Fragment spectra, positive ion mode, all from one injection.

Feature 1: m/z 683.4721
55.0545 [270] [C4H7+]
81.0698 [393] [C6H9+]
83.0854 [636] [C6H11+]
89.0596 [287]
95.0854 [339] [C7H11+]
97.1011 [560] [C7H13+]
111.0805 [277] [C7H11O+]
125.0958 [689]
189.1118 [597] [C9H17O4+]
213.1115 [418] [C11H17O4+]
227.1275 [999] [C12H19O4+]
311.2940 [599] [C20H39O2+]
385.2351 [460]
665.4637 [286] [C38H65O9+ (H2O lost)]
Interpretation: Tentative composition C38H67O10+. RT 9.0 min.

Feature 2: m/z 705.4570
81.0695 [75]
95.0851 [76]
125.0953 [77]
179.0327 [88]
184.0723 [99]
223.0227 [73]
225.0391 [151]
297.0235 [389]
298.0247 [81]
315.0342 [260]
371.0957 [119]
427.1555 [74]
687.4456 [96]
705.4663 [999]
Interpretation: Precursor loses H2O to 687.4456. Low-mass fragments fit 95.0851 C7H11+, 81.0695 C6H9+. Formula: undetermined. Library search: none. RT 9.3 min.

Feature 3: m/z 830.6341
67.0542 [236] [C5H7+]
71.0855 [234] [C5H11+]
81.0698 [283] [C6H9+]
95.0855 [297] [C7H11+]
97.1009 [421] [C7H13+]
107.0854 [199] [C8H11+]
109.1011 [344] [C8H13+]
125.0959 [636]
189.1119 [596] [C9H17O4+]
227.1273 [999] [C12H19O4+]
313.2724 [187] [C19H37O3+]
399.2383 [241] [C21H35O7+]
439.2690 [254] [C24H39O7+]
483.3683 [506] [C28H51O6+]
Interpretation: C46H88NO11+; most likely C46H84O11 as [M+NH4]+. No structure assigned. RT 9.4 min.

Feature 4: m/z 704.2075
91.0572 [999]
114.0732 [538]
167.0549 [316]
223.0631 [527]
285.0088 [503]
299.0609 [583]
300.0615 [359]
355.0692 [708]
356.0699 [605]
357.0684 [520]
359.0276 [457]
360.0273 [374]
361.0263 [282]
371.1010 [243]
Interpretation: Likely siloxane background ion. RT 9.5 min.

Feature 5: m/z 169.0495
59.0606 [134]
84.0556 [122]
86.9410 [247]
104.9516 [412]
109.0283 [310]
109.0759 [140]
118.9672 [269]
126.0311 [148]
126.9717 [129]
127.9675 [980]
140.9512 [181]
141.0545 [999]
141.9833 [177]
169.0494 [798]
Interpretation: C8H9O4+; most likely C8H8O4 as [M+H]+. No structure assigned. Much of the strong signal is not assigned to this ion. RT 12.1 min.

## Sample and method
Source given for the study: built environment
Acquired on: Q Exactive
Sample metadata: extract: 50% ethanol; method: C18 positive ESI Q Exactive Plus
Data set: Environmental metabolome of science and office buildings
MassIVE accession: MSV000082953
